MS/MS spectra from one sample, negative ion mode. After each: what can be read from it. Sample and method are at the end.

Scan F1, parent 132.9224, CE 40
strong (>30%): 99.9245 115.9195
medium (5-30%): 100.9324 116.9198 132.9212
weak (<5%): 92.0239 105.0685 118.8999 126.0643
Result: Likely inorganic or metal-containing ion. RT = 371 s

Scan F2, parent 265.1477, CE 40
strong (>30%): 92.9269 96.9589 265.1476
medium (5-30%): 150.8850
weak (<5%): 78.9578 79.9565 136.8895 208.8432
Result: [M-H]- of C12H26O4S; a weak lead is Dodecyl sulfate, CCCCCCCCCCCCOS(=O)(=O)O or something close to it. Likely class: Organic sulfuric acids and derivatives. RT = 372 s.
Ranked candidates for C12H26O4S [M-H]-: Dodecyl sulfate, CCCCCCCCCCCCOS(=O)(=O)O (60%) | other (40%)
Assigned peaks: 96.9589 HO4S- | 265.1476 precursor

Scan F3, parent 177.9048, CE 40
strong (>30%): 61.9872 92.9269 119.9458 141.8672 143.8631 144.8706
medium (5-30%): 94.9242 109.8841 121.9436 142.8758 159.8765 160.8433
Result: Likely inorganic or metal-containing ion. RT = 371 s

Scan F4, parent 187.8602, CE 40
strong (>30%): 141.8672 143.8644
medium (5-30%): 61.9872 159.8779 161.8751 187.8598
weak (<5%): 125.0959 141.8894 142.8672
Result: Likely inorganic or metal-containing ion. RT = 372 s

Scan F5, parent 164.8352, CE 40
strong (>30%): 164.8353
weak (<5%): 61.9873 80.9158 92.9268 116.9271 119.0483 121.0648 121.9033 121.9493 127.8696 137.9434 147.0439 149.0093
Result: Likely inorganic or metal-containing ion. RT = 372 s

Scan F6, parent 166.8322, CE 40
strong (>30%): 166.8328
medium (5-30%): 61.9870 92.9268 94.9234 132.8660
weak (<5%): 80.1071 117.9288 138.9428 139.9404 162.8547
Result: Likely inorganic or metal-containing ion. RT = 372 s

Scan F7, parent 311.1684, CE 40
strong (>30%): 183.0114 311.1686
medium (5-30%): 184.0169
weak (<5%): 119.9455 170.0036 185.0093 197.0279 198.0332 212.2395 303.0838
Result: Candidate ion formulas, none certain: C17H27O3S- (45% of fragment height). The first would be C17H28O3S as [M-H]-. RT = 372 s

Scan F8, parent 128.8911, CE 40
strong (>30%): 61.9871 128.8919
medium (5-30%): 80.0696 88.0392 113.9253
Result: Likely inorganic or metal-containing ion. RT = 371 s

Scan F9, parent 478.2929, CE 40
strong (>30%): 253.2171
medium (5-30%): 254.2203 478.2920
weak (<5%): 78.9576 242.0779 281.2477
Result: The ion is C23H45NO7P-. A better scan would help confirm this. RT = 372 s

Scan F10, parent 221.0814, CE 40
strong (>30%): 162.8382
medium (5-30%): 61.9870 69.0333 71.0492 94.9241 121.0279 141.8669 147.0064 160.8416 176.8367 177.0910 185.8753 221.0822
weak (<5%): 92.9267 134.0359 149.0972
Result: The ion is C12H13O4-. RT = 371 s

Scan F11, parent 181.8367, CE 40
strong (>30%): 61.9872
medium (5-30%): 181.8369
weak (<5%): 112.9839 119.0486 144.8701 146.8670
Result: Likely inorganic or metal-containing ion. RT = 372 s

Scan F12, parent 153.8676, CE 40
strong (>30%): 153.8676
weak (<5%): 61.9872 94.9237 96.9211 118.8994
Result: Likely inorganic or metal-containing ion. RT = 371 s

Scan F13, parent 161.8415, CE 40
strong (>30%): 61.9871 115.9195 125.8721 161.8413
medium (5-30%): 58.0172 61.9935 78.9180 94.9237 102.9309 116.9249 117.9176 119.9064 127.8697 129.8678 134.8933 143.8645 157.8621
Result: Likely inorganic or metal-containing ion. The spectrum may be mixed. RT = 372 s

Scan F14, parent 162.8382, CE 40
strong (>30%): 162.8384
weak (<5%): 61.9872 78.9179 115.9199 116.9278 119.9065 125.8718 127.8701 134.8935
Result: Likely inorganic or metal-containing ion. RT = 372 s

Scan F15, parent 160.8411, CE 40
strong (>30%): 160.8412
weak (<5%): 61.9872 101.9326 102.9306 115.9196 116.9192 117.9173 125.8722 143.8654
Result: Likely inorganic or metal-containing ion. RT = 372 s

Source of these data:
Organism or sample type: Homo sapiens
Acquired on: Thermo Q Exactive HF-X Orbitrap
Method: negative ion mode
Genotype: ESRP1 knockdown (shRNA)
Material: gastric cancer cells
Strain: SNU-668 Erastin-resistant
Sample metadata: treatment: Knockout
Study: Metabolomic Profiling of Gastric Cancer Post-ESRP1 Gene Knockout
